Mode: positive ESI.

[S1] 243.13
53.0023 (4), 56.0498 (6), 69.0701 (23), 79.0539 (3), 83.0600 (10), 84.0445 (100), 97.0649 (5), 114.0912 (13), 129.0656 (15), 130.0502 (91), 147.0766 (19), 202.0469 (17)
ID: Small ions: 147.0766 C5H11N2O3+, 114.0912 C6H12NO+, 69.0701 C5H9+, 56.0498 C3H6N+. No formula scored well. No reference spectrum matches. tR 322 s.

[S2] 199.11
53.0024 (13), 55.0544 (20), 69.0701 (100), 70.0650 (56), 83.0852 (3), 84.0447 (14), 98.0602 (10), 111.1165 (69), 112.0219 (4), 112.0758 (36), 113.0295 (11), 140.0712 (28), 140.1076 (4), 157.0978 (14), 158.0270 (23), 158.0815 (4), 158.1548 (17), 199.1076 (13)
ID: Small ions: 111.1165 C8H15+, 84.0447 C4H6NO+, 69.0701 C5H9+, 55.0544 C4H7+. No formula scored well. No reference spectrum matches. tR 323 s.

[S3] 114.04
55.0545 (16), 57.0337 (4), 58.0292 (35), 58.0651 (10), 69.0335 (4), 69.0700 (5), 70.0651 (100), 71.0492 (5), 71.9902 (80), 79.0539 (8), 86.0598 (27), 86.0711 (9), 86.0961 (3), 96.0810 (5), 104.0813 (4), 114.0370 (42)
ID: No formula scored well. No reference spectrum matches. tR 321 s.

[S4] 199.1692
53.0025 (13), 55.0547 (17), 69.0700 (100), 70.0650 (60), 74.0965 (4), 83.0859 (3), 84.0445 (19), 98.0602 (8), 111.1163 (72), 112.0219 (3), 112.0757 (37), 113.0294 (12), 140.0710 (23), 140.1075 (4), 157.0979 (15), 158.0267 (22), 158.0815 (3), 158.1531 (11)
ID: Small ions: 111.1163 C8H15+, 69.0700 C5H9+. No formula scored well. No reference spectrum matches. tR 321 s.

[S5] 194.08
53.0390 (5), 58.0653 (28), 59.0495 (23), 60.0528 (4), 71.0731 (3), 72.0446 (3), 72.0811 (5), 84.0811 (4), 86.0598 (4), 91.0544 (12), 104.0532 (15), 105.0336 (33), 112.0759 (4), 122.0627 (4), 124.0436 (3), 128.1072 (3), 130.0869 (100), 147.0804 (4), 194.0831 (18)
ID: Small ions: 91.0544 C7H7+, 72.0811 C4H10N+, 59.0495 C3H7O+, 58.0653 C3H8N+, 53.0390 C4H5+. No formula scored well. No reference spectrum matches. tR 323 s.

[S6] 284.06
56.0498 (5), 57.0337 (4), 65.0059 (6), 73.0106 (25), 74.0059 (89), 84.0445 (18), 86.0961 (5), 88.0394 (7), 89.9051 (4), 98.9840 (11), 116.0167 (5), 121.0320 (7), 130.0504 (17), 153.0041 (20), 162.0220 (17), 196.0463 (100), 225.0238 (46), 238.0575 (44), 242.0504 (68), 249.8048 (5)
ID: Small ions: 88.0394 C3H6NO2+, 84.0445 C4H6NO+. No formula scored well. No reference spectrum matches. tR 323 s.

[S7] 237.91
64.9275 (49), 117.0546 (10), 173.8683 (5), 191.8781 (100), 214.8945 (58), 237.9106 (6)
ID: Likely inorganic or metal-containing ion. tR 321 s.

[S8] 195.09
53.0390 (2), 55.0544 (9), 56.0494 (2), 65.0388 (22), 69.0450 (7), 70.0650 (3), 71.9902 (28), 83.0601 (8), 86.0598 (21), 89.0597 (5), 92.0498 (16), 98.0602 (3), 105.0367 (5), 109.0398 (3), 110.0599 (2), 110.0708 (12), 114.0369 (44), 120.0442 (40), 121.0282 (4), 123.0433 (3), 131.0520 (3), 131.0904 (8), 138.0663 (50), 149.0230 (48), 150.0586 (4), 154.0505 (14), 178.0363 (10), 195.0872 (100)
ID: Small ions: 92.0498 C6H6N+, 89.0597 C4H9O2+, 86.0598 C4H8NO+, 70.0650 C4H8N+, 69.0450 C3H5N2+, 65.0388 C5H5+, 55.0544 C4H7+. No formula scored well. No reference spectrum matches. tR 323 s.

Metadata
Species: Homo sapiens
Instrument: Q Exactive
Method: pHILIC, Q Exactive, positive mode MS/MS
Smoking: ExSmoker
Extract: chloroform/methanol/water (1:3:1)
Material: urine
Clinical group: resistant hypertension patients
Dataset: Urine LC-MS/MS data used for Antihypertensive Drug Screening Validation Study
